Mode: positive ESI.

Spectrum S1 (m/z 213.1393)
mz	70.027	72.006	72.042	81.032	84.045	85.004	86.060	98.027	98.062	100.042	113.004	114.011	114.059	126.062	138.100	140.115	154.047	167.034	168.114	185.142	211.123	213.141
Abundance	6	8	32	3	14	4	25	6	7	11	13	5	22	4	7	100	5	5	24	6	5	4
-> No confident match or formula. Retention time: 3.0 min.

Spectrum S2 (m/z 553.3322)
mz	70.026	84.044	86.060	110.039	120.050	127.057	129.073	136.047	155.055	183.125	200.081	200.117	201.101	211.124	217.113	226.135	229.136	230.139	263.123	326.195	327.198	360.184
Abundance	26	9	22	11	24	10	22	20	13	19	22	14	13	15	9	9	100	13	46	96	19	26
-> By mass alone: 86.060 C4H8NO+, 84.044 C4H6NO+. Retention time: 3.1 min.

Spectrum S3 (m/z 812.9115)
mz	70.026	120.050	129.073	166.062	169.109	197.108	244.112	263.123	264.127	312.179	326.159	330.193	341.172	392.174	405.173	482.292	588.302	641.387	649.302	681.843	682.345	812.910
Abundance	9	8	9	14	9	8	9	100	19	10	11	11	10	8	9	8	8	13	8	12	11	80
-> No confident match or formula. Retention time: 3.1 min.

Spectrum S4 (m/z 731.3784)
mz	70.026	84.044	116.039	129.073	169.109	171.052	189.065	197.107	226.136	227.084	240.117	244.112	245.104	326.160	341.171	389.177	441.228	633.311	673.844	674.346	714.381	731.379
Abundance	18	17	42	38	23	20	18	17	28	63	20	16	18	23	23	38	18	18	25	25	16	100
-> By mass alone: 84.044 C4H6NO+. Often a marker: 84.044 (glutamate or glutamine fragment); isomers are possible. Retention time: 2.9 min.

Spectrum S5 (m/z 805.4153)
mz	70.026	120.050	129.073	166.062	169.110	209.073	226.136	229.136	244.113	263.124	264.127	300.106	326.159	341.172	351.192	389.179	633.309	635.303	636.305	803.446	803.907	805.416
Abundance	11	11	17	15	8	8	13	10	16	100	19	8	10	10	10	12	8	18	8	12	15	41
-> Unassigned. Retention time: 3.2 min.

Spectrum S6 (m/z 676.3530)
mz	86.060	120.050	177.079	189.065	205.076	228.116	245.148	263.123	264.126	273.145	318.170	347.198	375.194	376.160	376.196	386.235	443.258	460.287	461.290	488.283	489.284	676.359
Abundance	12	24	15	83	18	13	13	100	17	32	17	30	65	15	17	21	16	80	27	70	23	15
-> By mass alone: 86.060 C4H8NO+. Retention time: 3.3 min.

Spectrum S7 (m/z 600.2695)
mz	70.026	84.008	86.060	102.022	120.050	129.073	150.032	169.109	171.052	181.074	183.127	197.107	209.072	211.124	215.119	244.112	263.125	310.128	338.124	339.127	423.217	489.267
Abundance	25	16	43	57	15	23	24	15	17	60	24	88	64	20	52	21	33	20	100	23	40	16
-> By mass alone: 86.060 C4H8NO+, 84.008 C3H2NO2+. Retention time: 3.0 min.

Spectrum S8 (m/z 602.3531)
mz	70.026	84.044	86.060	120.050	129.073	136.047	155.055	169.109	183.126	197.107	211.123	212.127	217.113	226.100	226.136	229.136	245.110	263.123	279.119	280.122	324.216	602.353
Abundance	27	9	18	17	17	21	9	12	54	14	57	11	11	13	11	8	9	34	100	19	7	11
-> By mass alone: 169.109 C7H13N4O+, 86.060 C4H8NO+, 84.044 C4H6NO+. Retention time: 3.1 min.

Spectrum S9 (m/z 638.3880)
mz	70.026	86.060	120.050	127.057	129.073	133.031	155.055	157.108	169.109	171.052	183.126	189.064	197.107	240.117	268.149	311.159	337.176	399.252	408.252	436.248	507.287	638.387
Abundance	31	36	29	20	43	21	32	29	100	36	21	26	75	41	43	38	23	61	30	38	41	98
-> By mass alone: 86.060 C4H8NO+. Retention time: 2.8 min.

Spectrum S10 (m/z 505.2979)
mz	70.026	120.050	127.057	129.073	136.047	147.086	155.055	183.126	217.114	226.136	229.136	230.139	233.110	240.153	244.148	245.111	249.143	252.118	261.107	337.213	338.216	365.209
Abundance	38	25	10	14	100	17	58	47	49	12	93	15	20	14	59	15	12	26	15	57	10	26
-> Unknown. Retention time: 3.0 min.

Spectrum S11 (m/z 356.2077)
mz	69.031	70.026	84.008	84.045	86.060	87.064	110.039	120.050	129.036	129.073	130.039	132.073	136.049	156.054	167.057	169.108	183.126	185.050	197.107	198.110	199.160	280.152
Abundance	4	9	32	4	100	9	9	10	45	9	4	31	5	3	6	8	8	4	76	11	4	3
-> By mass alone: 169.108 C7H13N4O+, 86.060 C4H8NO+, 84.008 C3H2NO2+. Retention time: 3.1 min.

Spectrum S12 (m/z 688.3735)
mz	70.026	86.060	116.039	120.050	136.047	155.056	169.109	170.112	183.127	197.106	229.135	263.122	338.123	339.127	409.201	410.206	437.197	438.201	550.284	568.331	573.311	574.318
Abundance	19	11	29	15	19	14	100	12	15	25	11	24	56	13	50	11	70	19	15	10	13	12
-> By mass alone: 86.060 C4H8NO+. Retention time: 3.4 min.

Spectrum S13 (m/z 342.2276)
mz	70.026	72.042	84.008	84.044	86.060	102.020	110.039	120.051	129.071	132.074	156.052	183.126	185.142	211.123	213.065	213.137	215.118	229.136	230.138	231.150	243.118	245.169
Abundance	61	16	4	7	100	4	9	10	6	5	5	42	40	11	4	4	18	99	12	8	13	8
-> By mass alone: 86.060 C4H8NO+, 84.044 C4H6NO+. Retention time: 2.8 min.

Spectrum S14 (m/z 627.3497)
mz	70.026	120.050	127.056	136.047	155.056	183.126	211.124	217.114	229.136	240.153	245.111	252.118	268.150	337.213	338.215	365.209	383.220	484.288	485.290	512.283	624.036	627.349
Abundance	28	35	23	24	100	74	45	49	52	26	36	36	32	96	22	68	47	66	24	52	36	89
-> Unassigned. Retention time: 3.1 min.

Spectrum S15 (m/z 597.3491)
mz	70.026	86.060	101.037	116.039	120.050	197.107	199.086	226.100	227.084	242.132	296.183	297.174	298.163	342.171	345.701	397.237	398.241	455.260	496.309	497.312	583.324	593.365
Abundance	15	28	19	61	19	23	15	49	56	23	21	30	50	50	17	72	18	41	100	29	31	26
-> By mass alone: 86.060 C4H8NO+. Retention time: 3.5 min.

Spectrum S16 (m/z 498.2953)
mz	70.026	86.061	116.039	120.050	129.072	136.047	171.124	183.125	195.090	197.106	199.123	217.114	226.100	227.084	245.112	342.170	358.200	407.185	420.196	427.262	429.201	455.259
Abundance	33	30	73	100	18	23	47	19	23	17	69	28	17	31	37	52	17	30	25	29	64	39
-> Unassigned. Retention time: 3.5 min.

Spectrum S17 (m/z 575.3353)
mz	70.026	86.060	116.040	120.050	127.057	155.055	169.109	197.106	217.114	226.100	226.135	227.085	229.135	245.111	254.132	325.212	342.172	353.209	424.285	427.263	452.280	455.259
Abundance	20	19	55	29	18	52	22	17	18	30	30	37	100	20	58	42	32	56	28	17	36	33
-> By mass alone: 86.060 C4H8NO+. Retention time: 3.5 min.

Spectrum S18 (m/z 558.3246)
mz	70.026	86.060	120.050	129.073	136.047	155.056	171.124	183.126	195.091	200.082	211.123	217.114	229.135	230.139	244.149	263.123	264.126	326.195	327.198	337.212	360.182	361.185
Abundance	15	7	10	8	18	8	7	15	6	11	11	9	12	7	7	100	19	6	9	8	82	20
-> By mass alone: 171.124 C7H15N4O+, 86.060 C4H8NO+. Retention time: 3.1 min.

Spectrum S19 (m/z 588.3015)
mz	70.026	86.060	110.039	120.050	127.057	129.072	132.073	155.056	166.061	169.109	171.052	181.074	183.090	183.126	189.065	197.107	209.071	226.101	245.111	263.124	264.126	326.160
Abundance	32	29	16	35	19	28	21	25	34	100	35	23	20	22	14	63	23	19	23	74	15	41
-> By mass alone: 86.060 C4H8NO+. Retention time: 2.9 min.

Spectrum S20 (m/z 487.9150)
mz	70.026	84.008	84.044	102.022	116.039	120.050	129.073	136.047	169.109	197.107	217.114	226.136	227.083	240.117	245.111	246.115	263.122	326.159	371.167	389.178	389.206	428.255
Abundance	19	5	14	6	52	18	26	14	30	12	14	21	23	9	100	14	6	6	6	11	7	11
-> By mass alone: 84.044 C4H6NO+, 84.008 C3H2NO2+. Retention time: 2.9 min.

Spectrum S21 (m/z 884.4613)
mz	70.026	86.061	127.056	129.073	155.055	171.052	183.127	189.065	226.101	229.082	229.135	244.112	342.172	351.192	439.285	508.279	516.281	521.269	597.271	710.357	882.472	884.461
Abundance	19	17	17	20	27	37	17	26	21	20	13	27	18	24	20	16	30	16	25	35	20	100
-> By mass alone: 86.061 C4H8NO+. Retention time: 3.0 min.

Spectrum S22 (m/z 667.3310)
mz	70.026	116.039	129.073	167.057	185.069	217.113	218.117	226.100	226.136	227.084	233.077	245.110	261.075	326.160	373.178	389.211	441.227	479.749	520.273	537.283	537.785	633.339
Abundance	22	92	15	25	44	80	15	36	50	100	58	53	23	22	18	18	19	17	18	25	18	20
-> By mass alone: 167.057 C6H7N4O2+. Retention time: 3.1 min.

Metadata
Source: Staphylococcus sp.
Instrument: impact HD
Sample: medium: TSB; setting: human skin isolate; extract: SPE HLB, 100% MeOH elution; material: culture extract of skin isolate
Project: Human Skin Microbiome Isolates
